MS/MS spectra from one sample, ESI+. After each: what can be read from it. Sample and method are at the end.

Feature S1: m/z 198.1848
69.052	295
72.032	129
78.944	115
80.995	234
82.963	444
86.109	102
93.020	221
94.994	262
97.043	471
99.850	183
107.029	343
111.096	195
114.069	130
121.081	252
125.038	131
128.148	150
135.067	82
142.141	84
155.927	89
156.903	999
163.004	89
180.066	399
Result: Tentative composition C12H24NO+. Much of the strong signal is not assigned to this ion. RT 5.2 min. CE 35.

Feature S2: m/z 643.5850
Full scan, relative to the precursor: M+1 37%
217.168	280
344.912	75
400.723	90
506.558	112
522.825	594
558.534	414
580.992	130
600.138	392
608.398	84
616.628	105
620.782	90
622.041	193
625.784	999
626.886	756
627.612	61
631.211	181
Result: Likely inorganic or metal-containing ion. Confidence 0.65. RT 5.3 min. CE 35.

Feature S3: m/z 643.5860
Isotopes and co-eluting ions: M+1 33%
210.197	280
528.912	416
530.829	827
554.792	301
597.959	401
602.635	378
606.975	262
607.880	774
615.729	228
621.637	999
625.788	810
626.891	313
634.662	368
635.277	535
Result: Likely inorganic or metal-containing ion. Confidence 0.65. RT 5.3 min. CE 35.

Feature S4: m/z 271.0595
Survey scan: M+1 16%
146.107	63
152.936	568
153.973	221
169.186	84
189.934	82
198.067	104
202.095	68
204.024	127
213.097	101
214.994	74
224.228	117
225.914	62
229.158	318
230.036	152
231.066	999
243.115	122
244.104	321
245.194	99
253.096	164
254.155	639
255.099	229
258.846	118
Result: Tentative composition C15H11O5+. Much of the strong signal is not assigned to this ion. RT 5.3 min. CE 35.

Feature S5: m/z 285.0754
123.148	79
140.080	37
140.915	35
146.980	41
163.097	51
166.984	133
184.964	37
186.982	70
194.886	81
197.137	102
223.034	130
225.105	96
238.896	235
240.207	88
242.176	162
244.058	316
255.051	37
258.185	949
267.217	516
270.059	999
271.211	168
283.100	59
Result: Tentative composition C16H13O5+. Much of the strong signal is not assigned to this ion. RT 5.3 min. CE 35.

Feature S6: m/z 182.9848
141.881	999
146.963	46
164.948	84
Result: Likely inorganic or metal-containing ion. Confidence 0.65. RT 5.4 min. CE 35.

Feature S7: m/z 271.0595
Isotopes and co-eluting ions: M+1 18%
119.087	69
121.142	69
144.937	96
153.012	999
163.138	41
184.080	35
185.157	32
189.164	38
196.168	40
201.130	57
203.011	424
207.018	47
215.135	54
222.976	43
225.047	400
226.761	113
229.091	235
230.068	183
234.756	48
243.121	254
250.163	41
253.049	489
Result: Tentative composition C15H11O5+. A better scan would help confirm this. Much of the strong signal is not assigned to this ion. RT 5.6 min. CE 35.

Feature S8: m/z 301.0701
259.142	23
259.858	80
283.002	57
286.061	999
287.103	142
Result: Tentative composition C16H13O6+. A better scan would help confirm this. Much of the strong signal is not assigned to this ion. RT 5.7 min. CE 35.

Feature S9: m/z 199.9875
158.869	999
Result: Likely inorganic or metal-containing ion. A better scan would help confirm this. Confidence 0.78. RT 5.7 min. CE 35.

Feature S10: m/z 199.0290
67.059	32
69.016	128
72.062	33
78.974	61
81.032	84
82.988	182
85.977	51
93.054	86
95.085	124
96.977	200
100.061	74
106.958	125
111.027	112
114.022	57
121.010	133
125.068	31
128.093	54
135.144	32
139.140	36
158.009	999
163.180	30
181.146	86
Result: No formula scored well. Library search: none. The spectrum may be mixed. RT 5.8 min. CE 35.

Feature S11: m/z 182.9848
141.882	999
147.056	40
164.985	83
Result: Likely inorganic or metal-containing ion. Confidence 0.65. The spectrum may be mixed. RT 6.0 min. CE 35.

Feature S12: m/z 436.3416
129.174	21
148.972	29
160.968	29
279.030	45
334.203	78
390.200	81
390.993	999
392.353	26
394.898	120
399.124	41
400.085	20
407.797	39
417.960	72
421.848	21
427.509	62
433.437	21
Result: Tentative composition C26H46NO4+. Much of the strong signal is not assigned to this ion. The spectrum may be mixed. RT 6.0 min. CE 35.

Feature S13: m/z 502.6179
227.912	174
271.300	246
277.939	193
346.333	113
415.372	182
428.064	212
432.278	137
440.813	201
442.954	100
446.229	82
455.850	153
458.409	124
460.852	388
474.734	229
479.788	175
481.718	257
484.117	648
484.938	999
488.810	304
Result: Likely inorganic or metal-containing ion. Confidence 0.65. The spectrum may be mixed. RT 6.1 min. CE 35.

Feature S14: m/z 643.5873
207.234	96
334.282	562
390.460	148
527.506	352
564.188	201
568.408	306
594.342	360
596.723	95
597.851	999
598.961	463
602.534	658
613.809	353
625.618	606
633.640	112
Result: Likely inorganic or metal-containing ion. Confidence 0.65. RT 6.3 min. CE 35.

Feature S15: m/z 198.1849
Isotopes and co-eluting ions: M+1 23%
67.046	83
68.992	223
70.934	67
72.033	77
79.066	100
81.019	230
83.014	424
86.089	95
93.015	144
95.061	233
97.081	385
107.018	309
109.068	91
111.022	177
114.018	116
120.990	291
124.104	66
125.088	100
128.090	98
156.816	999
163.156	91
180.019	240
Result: Tentative composition C12H24NO+. Much of the strong signal is not assigned to this ion. RT 6.4 min. CE 35.

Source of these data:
Listed for the study as a whole: Petroselinum crispum, blank sample
Mass spectrometer: LTQ-FT (Thermo Fisher Scientific)
This injection: organism: Petroselinum crispum; cultivar: Paramount; tissue: shoot; treatment: cultivation shelf grown
Dataset: LC-MS analysis of parsley
